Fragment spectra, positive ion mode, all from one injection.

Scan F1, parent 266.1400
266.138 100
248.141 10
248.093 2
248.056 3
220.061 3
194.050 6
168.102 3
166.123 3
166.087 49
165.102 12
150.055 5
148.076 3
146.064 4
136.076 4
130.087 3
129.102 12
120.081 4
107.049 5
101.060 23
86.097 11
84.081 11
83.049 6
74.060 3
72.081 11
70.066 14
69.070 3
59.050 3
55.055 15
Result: Tentative composition C14H20NO4+. This spectrum alone may not be enough to confirm it. Confidence 0.60. RT = 37 s.
Fragment ions: 266.138 C14H20NO4+ precursor | 168.102 C9H14NO2+ (loss of C5H6O2) | 166.123 C10H16NO+ | 166.087 C9H12NO2+ | 150.055 C8H8NO2+ | 148.076 C9H10NO+ | 136.076 C8H10NO+ | 130.087 C6H12NO2+ | 120.081 C8H10N+ | 107.049 C7H7O+ | 101.060 C5H9O2+ | 86.097 C5H12N+ | 84.081 C5H10N+ | 83.049 C5H7O+ | 74.060 C3H8NO+ | 72.081 C4H10N+ | 70.066 C4H8N+ | 69.070 C5H9+ | 59.050 C3H7O+ | 55.055 C4H7+

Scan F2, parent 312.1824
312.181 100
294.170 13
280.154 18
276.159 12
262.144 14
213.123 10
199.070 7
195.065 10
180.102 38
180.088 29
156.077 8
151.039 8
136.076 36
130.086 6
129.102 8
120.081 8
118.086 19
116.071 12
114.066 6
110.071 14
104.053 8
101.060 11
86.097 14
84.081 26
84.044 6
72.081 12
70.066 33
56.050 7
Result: Formula candidates: C16H26NO5+ 0.54. If C16H26NO5+: fragments: 294.170 C16H24NO4+, 280.154 C15H22NO4+, 276.159 C16H22NO3+, 262.144 C15H20NO3+, 195.065 C10H11O4+, 180.102 C10H14NO2+, 180.088 C6H14NO5+, 151.039 C8H7O3+, 136.076 C8H10NO+, 130.086 C6H12NO2+, 120.081 C8H10N+, 118.086 C5H12NO2+, 116.071 C5H10NO2+, 101.060 C5H9O2+, 86.097 C5H12N+, 84.081 C5H10N+, 84.044 C4H6NO+, 72.081 C4H10N+, 70.066 C4H8N+, 56.050 C3H6N+. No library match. RT = 41 s

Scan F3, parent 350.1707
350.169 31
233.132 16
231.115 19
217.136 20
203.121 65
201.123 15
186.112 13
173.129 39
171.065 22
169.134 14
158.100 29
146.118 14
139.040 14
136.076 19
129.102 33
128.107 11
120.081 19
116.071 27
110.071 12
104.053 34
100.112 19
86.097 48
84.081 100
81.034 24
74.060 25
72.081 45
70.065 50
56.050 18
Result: Tentative composition C17H24N3O5+. This spectrum alone may not be enough to confirm it. Confidence 0.59. RT = 42 s.
Fragment ions: 350.169 C17H24N3O5+ precursor | 201.123 C9H17N2O3+ | 186.112 C9H16NO3+ | 173.129 C8H17N2O2+ | 171.065 C8H11O4+ | 169.134 C9H17N2O+ | 146.118 C7H16NO2+ | 136.076 C8H10NO+ | 129.102 C6H13N2O+ | 128.107 C7H14NO+ | 120.081 C8H10N+ | 116.071 C5H10NO2+ | 110.071 C5H8N3+ | 100.112 C6H14N+ | 86.097 C5H12N+ | 84.081 C5H10N+ | 81.034 C5H5O+ | 74.060 C3H8NO+ | 72.081 C4H10N+ | 70.065 C4H8N+ | 56.050 C3H6N+
Possible structures for C17H23N3O5 [M+H]+ (probability): 0.35 Pro-Tyr-Ala, CC(NC(=O)C(Cc1ccc(O)cc1)NC(=O)C1CCCN1)C(=O)O | 0.65 something else

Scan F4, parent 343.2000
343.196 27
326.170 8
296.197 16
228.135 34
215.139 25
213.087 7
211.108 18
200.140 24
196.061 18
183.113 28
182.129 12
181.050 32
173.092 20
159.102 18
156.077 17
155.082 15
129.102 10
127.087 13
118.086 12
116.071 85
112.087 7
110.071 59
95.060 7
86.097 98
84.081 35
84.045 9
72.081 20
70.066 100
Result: [M+H]+ of C15H26N4O5; a weak lead is Leu-Asn-Pro, CC(C)CC(N)C(=O)NC(CC(N)=O)C(=O)N1CCCC1C(=O)O or something close to it. Confidence 0.51. RT = 43 s.
Fragment ions: 343.196 C15H27N4O5+ precursor | 326.170 C15H24N3O5+ (loss of NH3) | 228.135 C10H18N3O3+ | 215.139 C10H19N2O3+ | 213.087 C9H13N2O4+ | 211.108 C10H15N2O3+ | 200.140 C9H18N3O2+ | 196.061 C9H10NO4+ | 183.113 C9H15N2O2+ | 182.129 C9H16N3O+ | 181.050 C9H9O4+ | 173.092 C7H13N2O3+ | 159.102 C8H15O3+ | 156.077 C6H10N3O2+ | 155.082 C7H11N2O2+ | 129.102 C6H13N2O+ | 127.087 C6H11N2O+ | 118.086 C5H12NO2+ | 116.071 C5H10NO2+ | 112.087 C5H10N3+ | 110.071 C5H8N3+ | 95.060 C5H7N2+ | 86.097 C5H12N+ | 84.081 C5H10N+ | 84.045 C4H6NO+ | 72.081 C4H10N+ | 70.066 C4H8N+
Possible structures for C15H26N4O5 [M+H]+ (probability): 0.38 Leu-Asn-Pro, CC(C)CC(N)C(=O)NC(CC(N)=O)C(=O)N1CCCC1C(=O)O | 0.07 Ile-Asn-Pro, CCC(C)C(N)C(=O)NC(CC(N)=O)C(=O)N1CCCC1C(=O)O | 0.55 something else

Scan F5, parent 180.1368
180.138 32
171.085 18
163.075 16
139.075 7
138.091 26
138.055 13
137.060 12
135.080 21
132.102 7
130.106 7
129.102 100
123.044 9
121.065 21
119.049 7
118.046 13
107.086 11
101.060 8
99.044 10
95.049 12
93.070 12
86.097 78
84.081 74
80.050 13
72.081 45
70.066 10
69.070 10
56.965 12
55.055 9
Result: Small ions: 107.086 C8H11+, 93.070 C7H9+, 86.097 C5H12N+, 84.081 C5H10N+, 80.050 C5H6N+, 72.081 C4H10N+, 70.066 C4H8N+, 69.070 C5H9+, 55.055 C4H7+. Possible markers: 86.097 (leucine or isoleucine immonium), 84.081 (lysine or pipecolate immonium). Formula: undetermined. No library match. RT = 46 s

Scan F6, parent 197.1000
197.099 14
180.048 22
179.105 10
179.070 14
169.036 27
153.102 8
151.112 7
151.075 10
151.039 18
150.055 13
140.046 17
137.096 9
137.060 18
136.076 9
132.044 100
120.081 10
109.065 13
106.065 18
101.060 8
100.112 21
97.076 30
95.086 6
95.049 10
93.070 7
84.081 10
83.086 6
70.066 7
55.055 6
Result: Small ions: 120.081 C8H10N+, 97.076 C5H9N2+, 95.086 C7H11+, 93.070 C7H9+, 83.086 C6H11+, 70.066 C4H8N+, 55.055 C4H7+. Formula: undetermined. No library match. RT = 49 s

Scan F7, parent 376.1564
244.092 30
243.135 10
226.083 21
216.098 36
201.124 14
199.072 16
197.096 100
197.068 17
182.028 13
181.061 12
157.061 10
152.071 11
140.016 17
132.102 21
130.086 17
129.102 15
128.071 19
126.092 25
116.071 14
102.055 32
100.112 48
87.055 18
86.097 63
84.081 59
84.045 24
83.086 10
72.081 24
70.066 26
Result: Small ions: 116.071 C5H10NO2+, 102.055 C4H8NO2+, 100.112 C6H14N+, 87.055 C3H7N2O+, 86.097 C5H12N+, 84.081 C5H10N+, 84.045 C4H6NO+, 83.086 C6H11+, 72.081 C4H10N+, 70.066 C4H8N+. Possible markers: 86.097 (leucine or isoleucine immonium), 84.081 (lysine or pipecolate immonium), 84.045 (glutamate or glutamine fragment). Formula: undetermined. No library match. RT = 51 s

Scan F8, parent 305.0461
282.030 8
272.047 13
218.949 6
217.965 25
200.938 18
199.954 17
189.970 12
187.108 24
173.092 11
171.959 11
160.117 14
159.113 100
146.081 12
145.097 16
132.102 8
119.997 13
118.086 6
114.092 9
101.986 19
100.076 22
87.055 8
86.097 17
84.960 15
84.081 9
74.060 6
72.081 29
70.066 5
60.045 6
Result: Small ions: 87.055 C3H7N2O+, 86.097 C5H12N+, 84.081 C5H10N+, 74.060 C3H8NO+, 72.081 C4H10N+, 70.066 C4H8N+, 60.045 C2H6NO+. Possible markers: 86.097 (leucine or isoleucine immonium). Formula: undetermined. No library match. RT = 53 s

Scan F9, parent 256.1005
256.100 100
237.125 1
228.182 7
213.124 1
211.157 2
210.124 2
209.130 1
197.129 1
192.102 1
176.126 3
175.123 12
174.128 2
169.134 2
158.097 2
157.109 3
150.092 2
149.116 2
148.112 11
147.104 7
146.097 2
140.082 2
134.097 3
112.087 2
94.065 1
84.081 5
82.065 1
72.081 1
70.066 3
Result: Small ions: 174.128 C12H16N+, 148.112 C10H14N+, 146.097 C10H12N+, 134.097 C9H12N+, 94.065 C6H8N+, 84.081 C5H10N+, 82.065 C5H8N+, 72.081 C4H10N+, 70.066 C4H8N+. Possible markers: 84.081 (lysine or pipecolate immonium), 70.066 (proline immonium). Formula: undetermined. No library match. RT = 57 s

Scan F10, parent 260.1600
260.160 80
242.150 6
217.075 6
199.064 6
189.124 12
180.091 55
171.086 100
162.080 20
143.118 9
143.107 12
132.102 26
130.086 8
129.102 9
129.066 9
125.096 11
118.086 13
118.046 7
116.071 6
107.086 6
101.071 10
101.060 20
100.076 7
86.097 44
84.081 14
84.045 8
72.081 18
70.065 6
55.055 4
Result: Tentative composition C11H22N3O4+. Confidence 0.53. RT = 58 s.
Fragment ions: 260.160 C11H22N3O4+ precursor | 242.150 C11H20N3O3+ (loss of H2O) | 189.124 C8H17N2O3+ (loss of C3H5NO) | 162.080 C9H10N2O+• | 143.118 C7H15N2O+ | 143.107 C8H15O2+ | 132.102 C6H14NO2+ | 130.086 C6H12NO2+ | 129.102 C6H13N2O+ | 129.066 C5H9N2O2+ | 125.096 C8H13O+ | 118.086 C5H12NO2+ | 116.071 C5H10NO2+ | 107.086 C8H11+ | 101.071 C4H9N2O+ | 101.060 C5H9O2+ | 100.076 C5H10NO+ | 86.097 C5H12N+ | 84.081 C5H10N+ | 84.045 C4H6NO+ | 72.081 C4H10N+ | 70.065 C4H8N+ | 55.055 C4H7+

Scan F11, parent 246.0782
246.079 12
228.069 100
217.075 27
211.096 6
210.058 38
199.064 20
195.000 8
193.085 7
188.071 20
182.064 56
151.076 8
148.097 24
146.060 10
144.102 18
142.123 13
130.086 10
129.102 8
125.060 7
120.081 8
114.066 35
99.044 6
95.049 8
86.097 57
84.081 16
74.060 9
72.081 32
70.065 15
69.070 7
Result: Precursor loses CH2O2 + H2O to 182.064. Small ions: 148.097 C6H14NO3+, 120.081 C8H10N+, 86.097 C5H12N+, 84.081 C5H10N+, 74.060 C3H8NO+, 72.081 C4H10N+, 70.065 C4H8N+, 69.070 C5H9+. Possible markers: 86.097 (leucine or isoleucine immonium), 84.081 (lysine or pipecolate immonium). Formula candidates: C10H16NO4S+ 0.26. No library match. RT = 64 s

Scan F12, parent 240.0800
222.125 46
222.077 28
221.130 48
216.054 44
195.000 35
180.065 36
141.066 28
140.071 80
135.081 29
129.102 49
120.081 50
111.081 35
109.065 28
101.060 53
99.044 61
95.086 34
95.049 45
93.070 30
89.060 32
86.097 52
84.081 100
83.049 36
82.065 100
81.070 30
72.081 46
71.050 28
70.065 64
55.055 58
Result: Small ions: 141.066 C6H9N2O2+, 120.081 C8H10N+, 95.086 C7H11+, 93.070 C7H9+, 86.097 C5H12N+, 84.081 C5H10N+, 82.065 C5H8N+, 81.070 C6H9+, 72.081 C4H10N+, 71.050 C4H7O+, 70.065 C4H8N+, 55.055 C4H7+. Possible markers: 120.081 (phenylalanine immonium), 86.097 (leucine or isoleucine immonium), 84.081 (lysine or pipecolate immonium). Formula candidates: C10H14N3O2S+ 0.50. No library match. RT = 65 s

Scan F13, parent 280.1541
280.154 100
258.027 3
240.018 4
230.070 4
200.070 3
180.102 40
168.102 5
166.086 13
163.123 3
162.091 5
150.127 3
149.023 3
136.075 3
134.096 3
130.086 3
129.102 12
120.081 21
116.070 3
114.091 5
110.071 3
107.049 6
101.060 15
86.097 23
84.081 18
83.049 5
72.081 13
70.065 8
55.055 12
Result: Tentative composition C15H22NO4+. Confidence 0.79. RT = 70 s.
Fragment ions: 280.154 C15H22NO4+ precursor | 200.070 C12H10NO2+ (loss of C3H12O2) | 180.102 C10H14NO2+ | 168.102 C9H14NO2+ | 166.086 C9H12NO2+ | 162.091 C10H12NO+ | 150.127 C10H16N+ | 149.023 C8H5O3+ | 136.075 C8H10NO+ | 134.096 C9H12N+ | 130.086 C6H12NO2+ | 120.081 C8H10N+ | 116.070 C5H10NO2+ | 114.091 C6H12NO+ | 107.049 C7H7O+ | 101.060 C5H9O2+ | 86.097 C5H12N+ | 84.081 C5H10N+ | 83.049 C5H7O+ | 72.081 C4H10N+ | 70.065 C4H8N+ | 55.055 C4H7+

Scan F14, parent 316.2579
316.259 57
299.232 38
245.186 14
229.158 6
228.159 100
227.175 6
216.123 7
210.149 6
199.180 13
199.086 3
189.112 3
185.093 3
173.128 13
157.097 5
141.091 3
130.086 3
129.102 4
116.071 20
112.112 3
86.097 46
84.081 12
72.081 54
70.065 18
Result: Ion C16H34N3O3+, likely [M+H]+ of C16H33N3O3; structure open. Confidence 0.88. RT = 72 s.
Fragment ions: 316.259 C16H34N3O3+ precursor | 299.232 C16H31N2O3+ (loss of NH3) | 245.186 C12H25N2O3+ (loss of C4H9N) | 228.159 C12H22NO3+ (loss of C4H12N2) | 227.175 C12H23N2O2+ (loss of C4H11NO) | 199.180 C11H23N2O+ | 173.128 C8H17N2O2+ | 157.097 C7H13N2O2+ | 129.102 C6H13N2O+ | 116.071 C5H10NO2+ | 86.097 C5H12N+ | 84.081 C5H10N+ | 72.081 C4H10N+ | 70.065 C4H8N+
Possible structures for C16H33N3O3 [M+H]+ (probability): 0.14 NCCCCNCCCNC(=O)CCCCCCCC(=O)O (in silico) | 0.06 NCCCNCCCCNC(=O)CCCCCCCC(=O)O (in silico) | 0.80 something else

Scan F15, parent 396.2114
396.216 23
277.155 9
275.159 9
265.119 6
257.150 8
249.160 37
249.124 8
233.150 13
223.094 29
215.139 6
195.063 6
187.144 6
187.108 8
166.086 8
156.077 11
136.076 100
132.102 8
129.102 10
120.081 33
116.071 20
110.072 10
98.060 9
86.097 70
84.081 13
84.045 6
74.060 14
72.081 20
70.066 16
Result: [M+H]+ of C19H29N3O6; a weak lead is Leu-Tyr-Thr, CC(C)CC(N)C(=O)NC(Cc1ccc(O)cc1)C(=O)NC(C(=O)O)C(C)O or something close to it. Confidence 0.51. RT = 85 s.
Fragment ions: 396.216 C19H30N3O6+ precursor | 277.155 C15H21N2O3+ | 275.159 C12H23N2O5+ | 265.119 C13H17N2O4+ | 257.150 C12H21N2O4+ | 249.160 C14H21N2O2+ | 249.124 C13H17N2O3+ | 233.150 C10H21N2O4+ | 223.094 C10H13N3O3+• | 215.139 C10H19N2O3+ | 187.144 C9H19N2O2+ | 187.108 C8H15N2O3+ | 166.086 C9H12NO2+ | 156.077 C6H10N3O2+ | 136.076 C8H10NO+ | 132.102 C6H14NO2+ | 129.102 C6H13N2O+ | 120.081 C8H10N+ | 116.071 C5H10NO2+ | 110.072 C5H8N3+ | 98.060 C5H8NO+ | 86.097 C5H12N+ | 84.081 C5H10N+ | 84.045 C4H6NO+ | 74.060 C3H8NO+ | 72.081 C4H10N+ | 70.066 C4H8N+

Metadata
Species: Homo sapiens
MS platform: Q Exactive
Preparation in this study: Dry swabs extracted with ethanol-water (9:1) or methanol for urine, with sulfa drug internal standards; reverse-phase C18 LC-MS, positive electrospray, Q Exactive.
Method: C18 positive ESI, Q Exactive
Extract: ethanol-water (9:1)
Clinical group: healthy
Material: feces
Data set: Amerindians UrbanizationGradient
Keywords: feces, urine, skin, urban
